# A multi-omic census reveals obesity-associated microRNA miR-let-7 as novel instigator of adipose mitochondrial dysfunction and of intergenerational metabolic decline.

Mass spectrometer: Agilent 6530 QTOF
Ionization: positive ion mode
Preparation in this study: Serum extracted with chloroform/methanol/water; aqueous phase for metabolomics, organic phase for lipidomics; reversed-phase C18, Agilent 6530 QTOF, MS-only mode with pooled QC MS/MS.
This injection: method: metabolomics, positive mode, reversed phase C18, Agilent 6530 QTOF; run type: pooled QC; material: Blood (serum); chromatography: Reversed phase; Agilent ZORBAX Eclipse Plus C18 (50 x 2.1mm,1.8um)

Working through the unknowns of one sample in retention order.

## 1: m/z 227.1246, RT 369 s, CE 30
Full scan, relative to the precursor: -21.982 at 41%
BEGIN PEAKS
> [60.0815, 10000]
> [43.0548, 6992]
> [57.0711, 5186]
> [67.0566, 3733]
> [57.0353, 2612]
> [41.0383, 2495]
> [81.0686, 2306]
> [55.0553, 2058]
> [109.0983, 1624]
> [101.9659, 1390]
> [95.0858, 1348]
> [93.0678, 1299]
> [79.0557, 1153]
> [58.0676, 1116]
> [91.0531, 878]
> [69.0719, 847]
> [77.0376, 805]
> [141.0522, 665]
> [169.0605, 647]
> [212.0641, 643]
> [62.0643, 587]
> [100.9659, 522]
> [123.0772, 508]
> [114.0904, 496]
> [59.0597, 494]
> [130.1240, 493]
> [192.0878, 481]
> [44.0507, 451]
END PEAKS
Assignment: Tentative composition C10H20NaO4+. This ion alone may not settle the call.

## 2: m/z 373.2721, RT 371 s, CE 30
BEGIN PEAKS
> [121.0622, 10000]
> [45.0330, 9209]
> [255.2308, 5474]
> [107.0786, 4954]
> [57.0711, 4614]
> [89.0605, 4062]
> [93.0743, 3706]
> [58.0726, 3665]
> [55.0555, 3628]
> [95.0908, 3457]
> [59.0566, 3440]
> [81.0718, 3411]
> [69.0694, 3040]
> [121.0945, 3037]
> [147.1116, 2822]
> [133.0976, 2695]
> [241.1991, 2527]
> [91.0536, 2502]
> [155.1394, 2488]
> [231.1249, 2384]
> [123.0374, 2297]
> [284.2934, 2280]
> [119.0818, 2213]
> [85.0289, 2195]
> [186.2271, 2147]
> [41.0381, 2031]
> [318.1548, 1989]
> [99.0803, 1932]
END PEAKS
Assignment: Tentative composition C24H37O3+. Much of the strong signal is not assigned to this ion.

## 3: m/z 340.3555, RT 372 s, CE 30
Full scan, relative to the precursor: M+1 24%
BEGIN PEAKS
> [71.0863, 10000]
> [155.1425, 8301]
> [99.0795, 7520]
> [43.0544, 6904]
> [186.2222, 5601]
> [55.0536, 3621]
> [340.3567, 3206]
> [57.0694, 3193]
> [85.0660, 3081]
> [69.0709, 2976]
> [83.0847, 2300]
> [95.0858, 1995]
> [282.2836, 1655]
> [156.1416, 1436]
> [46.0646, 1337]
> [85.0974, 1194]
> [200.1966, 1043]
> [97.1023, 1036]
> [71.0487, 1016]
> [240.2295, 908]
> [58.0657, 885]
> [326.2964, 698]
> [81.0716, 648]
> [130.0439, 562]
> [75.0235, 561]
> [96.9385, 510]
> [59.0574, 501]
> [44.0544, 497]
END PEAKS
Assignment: Low-mass fragments fit 95.0858 C7H11+, 71.0863 C5H11+, 58.0657 C3H8N+, 57.0694 C4H9+, 55.0536 C4H7+, 46.0646 C2H8N+, 43.0544 C3H7+. Formula: undetermined. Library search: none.

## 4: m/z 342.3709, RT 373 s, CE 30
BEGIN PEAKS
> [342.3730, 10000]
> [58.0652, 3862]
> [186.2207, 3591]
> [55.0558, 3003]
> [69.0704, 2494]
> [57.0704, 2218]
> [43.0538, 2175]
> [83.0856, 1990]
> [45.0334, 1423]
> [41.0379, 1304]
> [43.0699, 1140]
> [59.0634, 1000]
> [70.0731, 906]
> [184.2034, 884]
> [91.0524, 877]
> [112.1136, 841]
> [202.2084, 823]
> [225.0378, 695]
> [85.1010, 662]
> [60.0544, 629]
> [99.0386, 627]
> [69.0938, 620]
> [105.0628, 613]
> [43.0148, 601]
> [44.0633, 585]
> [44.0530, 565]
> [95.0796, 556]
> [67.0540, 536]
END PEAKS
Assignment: Low-mass fragments fit 85.1010 C6H13+, 83.0856 C6H11+, 69.0704 C5H9+, 67.0540 C5H7+, 58.0652 C3H8N+, 57.0704 C4H9+, 45.0334 C2H5O+, 43.0538 C3H7+, 41.0379 C3H5+. Formula: undetermined. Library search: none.

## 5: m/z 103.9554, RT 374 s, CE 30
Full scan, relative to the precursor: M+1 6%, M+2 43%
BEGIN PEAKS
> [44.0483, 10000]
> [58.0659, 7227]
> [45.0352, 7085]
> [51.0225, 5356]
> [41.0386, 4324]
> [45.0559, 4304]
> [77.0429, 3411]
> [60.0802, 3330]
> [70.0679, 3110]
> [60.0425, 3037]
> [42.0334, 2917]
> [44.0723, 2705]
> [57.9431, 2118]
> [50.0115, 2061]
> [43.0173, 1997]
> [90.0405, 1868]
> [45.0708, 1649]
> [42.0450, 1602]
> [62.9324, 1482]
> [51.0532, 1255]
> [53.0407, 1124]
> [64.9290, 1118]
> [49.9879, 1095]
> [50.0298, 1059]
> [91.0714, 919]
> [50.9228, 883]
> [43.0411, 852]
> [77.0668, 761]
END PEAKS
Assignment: Formula: undetermined. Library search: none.

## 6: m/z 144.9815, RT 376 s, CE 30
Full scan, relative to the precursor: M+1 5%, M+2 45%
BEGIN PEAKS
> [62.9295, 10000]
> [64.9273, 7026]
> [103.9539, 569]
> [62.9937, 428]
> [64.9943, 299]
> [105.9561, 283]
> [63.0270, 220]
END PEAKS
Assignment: Reads as inorganic or metal-containing ion.

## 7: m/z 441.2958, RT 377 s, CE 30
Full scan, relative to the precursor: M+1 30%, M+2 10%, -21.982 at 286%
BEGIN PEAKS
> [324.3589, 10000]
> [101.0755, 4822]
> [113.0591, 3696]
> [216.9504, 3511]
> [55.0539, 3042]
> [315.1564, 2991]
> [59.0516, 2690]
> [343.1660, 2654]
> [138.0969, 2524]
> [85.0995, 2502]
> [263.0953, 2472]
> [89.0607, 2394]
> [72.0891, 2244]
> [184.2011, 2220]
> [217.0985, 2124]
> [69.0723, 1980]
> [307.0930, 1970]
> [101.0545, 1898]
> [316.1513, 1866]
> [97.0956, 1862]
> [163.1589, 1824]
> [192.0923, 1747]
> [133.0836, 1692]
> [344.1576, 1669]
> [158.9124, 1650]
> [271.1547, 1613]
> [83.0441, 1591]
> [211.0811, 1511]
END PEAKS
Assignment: Tentative composition C26H42NaO4+. This ion alone may not settle the call. Much of the strong signal is not assigned to this ion.

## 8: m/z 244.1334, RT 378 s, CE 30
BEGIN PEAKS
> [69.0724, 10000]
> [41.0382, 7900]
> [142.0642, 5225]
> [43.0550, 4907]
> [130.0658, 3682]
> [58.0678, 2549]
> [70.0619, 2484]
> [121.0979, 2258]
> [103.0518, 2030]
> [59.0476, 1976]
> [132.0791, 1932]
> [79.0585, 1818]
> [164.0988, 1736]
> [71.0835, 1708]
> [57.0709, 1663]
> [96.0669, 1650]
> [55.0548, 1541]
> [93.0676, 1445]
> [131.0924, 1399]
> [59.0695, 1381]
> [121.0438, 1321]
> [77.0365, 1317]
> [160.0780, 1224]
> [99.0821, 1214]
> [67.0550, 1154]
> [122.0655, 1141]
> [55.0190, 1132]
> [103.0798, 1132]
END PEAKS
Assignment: Low-mass fragments fit 130.0658 C9H8N+, 67.0550 C5H7+, 55.0548 C4H7+, 43.0550 C3H7+, 41.0382 C3H5+. Formula: undetermined. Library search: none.

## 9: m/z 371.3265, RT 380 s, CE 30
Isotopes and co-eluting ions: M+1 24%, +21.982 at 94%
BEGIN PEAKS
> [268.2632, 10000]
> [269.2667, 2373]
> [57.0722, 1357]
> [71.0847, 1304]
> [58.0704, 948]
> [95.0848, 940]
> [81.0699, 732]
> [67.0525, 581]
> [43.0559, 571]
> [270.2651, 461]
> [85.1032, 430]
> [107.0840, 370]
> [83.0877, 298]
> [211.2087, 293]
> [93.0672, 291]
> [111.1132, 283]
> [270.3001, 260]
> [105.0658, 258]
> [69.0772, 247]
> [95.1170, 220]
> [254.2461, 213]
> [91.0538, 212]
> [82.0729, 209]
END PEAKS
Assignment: Low-mass fragments fit 95.0848 C7H11+, 81.0699 C6H9+, 71.0847 C5H11+. Ranked ion formulas (unconfirmed): C21H43N2O3+ 0.44. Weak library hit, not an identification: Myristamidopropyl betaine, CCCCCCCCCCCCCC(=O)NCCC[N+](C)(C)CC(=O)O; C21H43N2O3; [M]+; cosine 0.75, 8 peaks.

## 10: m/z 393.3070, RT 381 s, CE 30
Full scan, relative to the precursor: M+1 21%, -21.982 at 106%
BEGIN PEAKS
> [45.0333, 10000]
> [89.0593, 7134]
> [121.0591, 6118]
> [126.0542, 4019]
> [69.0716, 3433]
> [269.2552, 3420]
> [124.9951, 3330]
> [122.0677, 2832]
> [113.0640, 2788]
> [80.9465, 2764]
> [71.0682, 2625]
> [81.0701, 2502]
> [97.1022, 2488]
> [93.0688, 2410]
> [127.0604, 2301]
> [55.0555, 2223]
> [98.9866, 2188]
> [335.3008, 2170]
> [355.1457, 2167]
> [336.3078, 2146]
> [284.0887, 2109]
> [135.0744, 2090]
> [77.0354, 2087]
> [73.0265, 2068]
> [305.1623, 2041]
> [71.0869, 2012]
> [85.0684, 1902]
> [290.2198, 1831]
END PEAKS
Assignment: Low-mass fragments fit 97.1022 C7H13+, 89.0593 C4H9O2+, 81.0701 C6H9+, 45.0333 C2H5O+. Formula: undetermined. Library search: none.

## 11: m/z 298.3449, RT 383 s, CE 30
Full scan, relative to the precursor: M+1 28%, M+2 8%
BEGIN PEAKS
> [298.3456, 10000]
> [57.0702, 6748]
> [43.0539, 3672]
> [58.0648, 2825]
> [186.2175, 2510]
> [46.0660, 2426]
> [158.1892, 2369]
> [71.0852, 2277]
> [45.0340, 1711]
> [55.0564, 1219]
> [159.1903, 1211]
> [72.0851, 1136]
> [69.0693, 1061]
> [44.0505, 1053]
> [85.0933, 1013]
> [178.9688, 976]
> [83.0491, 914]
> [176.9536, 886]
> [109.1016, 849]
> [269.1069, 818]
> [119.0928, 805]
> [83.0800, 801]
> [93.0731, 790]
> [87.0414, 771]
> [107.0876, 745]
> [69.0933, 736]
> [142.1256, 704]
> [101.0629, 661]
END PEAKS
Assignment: Tentative composition C20H44N+.

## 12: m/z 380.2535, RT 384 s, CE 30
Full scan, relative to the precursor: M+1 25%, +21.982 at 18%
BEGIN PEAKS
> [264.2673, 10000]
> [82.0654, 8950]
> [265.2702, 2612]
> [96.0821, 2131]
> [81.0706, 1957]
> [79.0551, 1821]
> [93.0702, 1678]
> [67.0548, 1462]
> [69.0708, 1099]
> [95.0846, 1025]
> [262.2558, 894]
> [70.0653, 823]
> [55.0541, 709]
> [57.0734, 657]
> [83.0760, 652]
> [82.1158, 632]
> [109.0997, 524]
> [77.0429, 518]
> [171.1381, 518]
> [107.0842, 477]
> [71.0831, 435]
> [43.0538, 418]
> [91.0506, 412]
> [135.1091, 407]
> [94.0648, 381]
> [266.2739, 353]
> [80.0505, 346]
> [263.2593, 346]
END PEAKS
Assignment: Likely the lipid SPBP 18:1;O2 (C18H38NO5P, [M+H]+).
Peak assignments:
  43.0538: C3H7+
  55.0541: C4H7+
  67.0548: C5H7+
  69.0708: C5H9+
  70.0653: C4H8N+
  79.0551: C6H7+
  81.0706: C6H9+
  82.0654: C5H8N+
  93.0702: C7H9+
  171.1381: C10H19O2+

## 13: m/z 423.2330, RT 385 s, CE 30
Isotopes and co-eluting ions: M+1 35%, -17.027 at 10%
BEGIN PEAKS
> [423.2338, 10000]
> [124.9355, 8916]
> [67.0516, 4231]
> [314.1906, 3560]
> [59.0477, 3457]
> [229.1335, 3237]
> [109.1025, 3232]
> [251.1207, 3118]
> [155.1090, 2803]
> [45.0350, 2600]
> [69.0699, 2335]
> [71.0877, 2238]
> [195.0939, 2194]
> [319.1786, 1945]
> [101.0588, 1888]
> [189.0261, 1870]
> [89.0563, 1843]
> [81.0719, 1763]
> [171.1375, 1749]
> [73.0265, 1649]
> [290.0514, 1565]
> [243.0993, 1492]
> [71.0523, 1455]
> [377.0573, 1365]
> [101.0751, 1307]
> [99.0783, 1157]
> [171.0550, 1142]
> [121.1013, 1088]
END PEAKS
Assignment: Low-mass fragments fit 121.1013 C9H13+, 69.0699 C5H9+. Formula: undetermined. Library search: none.

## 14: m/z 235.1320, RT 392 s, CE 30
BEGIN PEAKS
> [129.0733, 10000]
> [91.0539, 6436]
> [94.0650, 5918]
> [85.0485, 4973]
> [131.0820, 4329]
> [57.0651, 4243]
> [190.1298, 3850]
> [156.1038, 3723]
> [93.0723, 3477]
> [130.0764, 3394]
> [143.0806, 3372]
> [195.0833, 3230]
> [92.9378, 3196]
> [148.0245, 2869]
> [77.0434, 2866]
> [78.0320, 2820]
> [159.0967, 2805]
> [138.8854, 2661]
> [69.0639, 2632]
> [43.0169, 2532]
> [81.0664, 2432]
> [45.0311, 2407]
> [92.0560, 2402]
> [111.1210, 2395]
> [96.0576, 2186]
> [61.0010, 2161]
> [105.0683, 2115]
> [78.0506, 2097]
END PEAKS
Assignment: Tentative composition C14H19O3+. Much of the strong signal is not assigned to this ion.

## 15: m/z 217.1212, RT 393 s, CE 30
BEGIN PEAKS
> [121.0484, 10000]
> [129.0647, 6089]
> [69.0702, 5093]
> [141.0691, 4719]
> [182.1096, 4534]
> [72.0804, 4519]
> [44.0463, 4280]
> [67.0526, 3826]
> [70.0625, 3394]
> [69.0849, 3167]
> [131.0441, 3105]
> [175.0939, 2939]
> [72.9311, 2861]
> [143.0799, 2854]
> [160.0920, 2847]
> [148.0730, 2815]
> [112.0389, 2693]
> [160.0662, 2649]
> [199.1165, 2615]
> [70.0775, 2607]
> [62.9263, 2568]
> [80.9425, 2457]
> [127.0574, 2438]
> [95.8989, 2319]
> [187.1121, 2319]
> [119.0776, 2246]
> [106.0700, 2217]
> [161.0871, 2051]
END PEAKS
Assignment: Losses from the precursor: CH2O to 187.1121. Low-mass fragments fit 72.0804 C4H10N+, 69.0702 C5H9+. Formula: undetermined. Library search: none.
